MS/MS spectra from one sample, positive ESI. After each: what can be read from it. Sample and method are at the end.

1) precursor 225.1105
strong (>30%): 93.070 [C7H9+ loss of C3H9NaO4] 99.045 [C5H7O2+ loss of C5H11NaO2] 123.081 [C8H11O+ loss of C2H7NaO3] 133.101 [C10H13+ loss of H5NaO4] 149.096 [C10H13O+ loss of H5NaO3] 151.112 [C10H15O+ loss of H3NaO3] 209.154 225.110 [precursor]
medium (5-30%): 109.102 [C8H13+ loss of C2H5NaO4] 119.086 [C9H11+ loss of CH7NaO4] 121.102 [C9H13+ loss of CH5NaO4] 127.076 [C7H11O2+ loss of C3H7NaO2] 153.091 [C9H13O2+ loss of CH5NaO2] 191.143
Call: Ion formula probably C10H18NaO4+. The call may need more than this one scan. Retention 152 s.

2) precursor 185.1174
strong (>30%): 81.071 [C6H9+ loss of C4H8O3] 84.960 109.065 [C7H9O+ loss of C3H8O2] 121.101 [C9H13+ loss of CH2O2 + H2O] 139.112 [C9H15O+ loss of CH2O2] 167.107 [C10H15O2+ loss of H2O]
medium (5-30%): 71.050 [C4H7O+ loss of C6H10O2] 95.086 [C7H11+ loss of C3H6O3] 114.957 117.980 123.117 [C9H15+ loss of CH2O3] 140.107 149.096 [C10H13O+ loss of 2 H2O] 185.118 [precursor]
Call: Likely formula C10H16O3 ([M+H]+, ion C10H17O3+). Retention 157 s.

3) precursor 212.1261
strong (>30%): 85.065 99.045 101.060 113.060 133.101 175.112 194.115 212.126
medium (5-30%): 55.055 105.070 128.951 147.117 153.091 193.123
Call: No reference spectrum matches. Candidate ion formulas, none certain: C9H19NNaO3+ 0.11. Neutral losses: H2O to 194.115. By mass alone: 101.060 C5H9O2+, 85.065 C5H9O+. Retention 158 s.

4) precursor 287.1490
strong (>30%): 99.045 [C5H7O2+ loss of C9H16O4] 163.075 167.070 [C9H11O3+ loss of C5H12O3] 195.102 [C11H15O3+ loss of C3H8O3] 207.138 [C13H19O2+ loss of CH4O4] 213.112 [C11H17O4+ loss of C3H6O2]
medium (5-30%): 59.050 [C3H7O+] 107.050 [C7H7O+ loss of C7H16O5] 109.102 [C8H13+ loss of C6H10O6] 127.112 [C8H15O+ loss of C6H8O5] 135.081 [C9H11O+ loss of C5H12O5] 167.107 [C10H15O2+ loss of C4H8O4] 168.074 225.148 [C13H21O3+ loss of CH2O3]
Call: Likely formula C14H22O6 ([M+H]+, ion C14H23O6+). Retention 157 s.

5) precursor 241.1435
strong (>30%): 99.045 [C5H7O2+ loss of C8H14O2]
medium (5-30%): 71.050 [C4H7O+ loss of C9H14O3] 95.050 [C6H7O+ loss of C7H14O3] 107.086 [C8H11+ loss of C5H10O4] 109.065 [C7H9O+ loss of C6H12O3] 109.102 [C8H13+ loss of C5H8O4] 123.081 [C8H11O+ loss of C5H10O3] 149.096 [C10H13O+ loss of C3H8O3] 165.091 [C10H13O2+ loss of C3H8O2] 205.123 [C13H17O2+ loss of 2 H2O] 207.138 222.161 223.133 [C13H19O3+ loss of H2O] 224.038
Call: Likely formula C13H20O4 ([M+H]+, ion C13H21O4+). Retention 154 s.

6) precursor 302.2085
strong (>30%): 86.097 [C5H12N+] 143.118 [C7H15N2O+ loss of C7H13NO3]
medium (5-30%): 74.097 [C4H12N+] 97.065 [C6H9O+] 99.045 [C5H7O2+] 127.076 [C7H11O2+ loss of C7H17N3O2] 132.102 [C6H14NO2+ loss of C8H14N2O2] 144.121 160.976 171.113 [C8H15N2O2+ loss of C6H13NO2] 178.986 231.138 249.149 267.123
Call: Likely formula C14H27N3O4 ([M+H]+, ion C14H28N3O4+). A better scan would help confirm this. Retention 159 s.

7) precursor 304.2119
strong (>30%): 101.060 [C5H9O2+] 143.107 [C8H15O2+ loss of C7H15NO3] 149.096 [C10H13O+ loss of C5H17NO4] 207.138 [C13H19O2+ loss of C2H11NO3] 225.149 [C13H21O3+ loss of C2H9NO2] 243.159 [C13H23O4+ loss of C2H7NO]
medium (5-30%): 90.977 99.045 [C5H7O2+] 109.065 [C7H9O+ loss of C8H21NO4] 123.081 [C8H11O+ loss of C7H19NO4] 125.096 [C8H13O+ loss of C7H17NO4] 183.102 223.133 [C13H19O3+ loss of C2H11NO2] 241.144 [C13H21O4+ loss of C2H9NO]
Call: Likely formula C15H26O5 ([M+NH4]+, ion C15H30NO5+). Retention 151 s.

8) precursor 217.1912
strong (>30%): 55.055 [C4H7+ loss of C7H18N2O2] 79.055 [C6H7+ loss of C5H18N2O2] 83.086 [C6H11+ loss of C5H14N2O2] 97.102 [C7H13+ loss of C4H12N2O2] 107.086 [C8H11+ loss of C3H14N2O2] 125.096 [C8H13O+ loss of C3H12N2O] 151.075
medium (5-30%): 57.034 [C3H5O+ loss of C8H20N2O] 67.055 [C5H7+ loss of C6H18N2O2] 69.071 [C5H9+ loss of C6H16N2O2] 81.071 [C6H9+ loss of C5H16N2O2] 155.107 172.133 [C9H18NO2+ loss of C2H7N] 173.117
Call: Ion formula probably C11H25N2O2+. Another ion of the same compound would help confirm this. Retention 157 s.

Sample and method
Species named by the depositors: Homo sapiens
Acquired on: Q Exactive
Study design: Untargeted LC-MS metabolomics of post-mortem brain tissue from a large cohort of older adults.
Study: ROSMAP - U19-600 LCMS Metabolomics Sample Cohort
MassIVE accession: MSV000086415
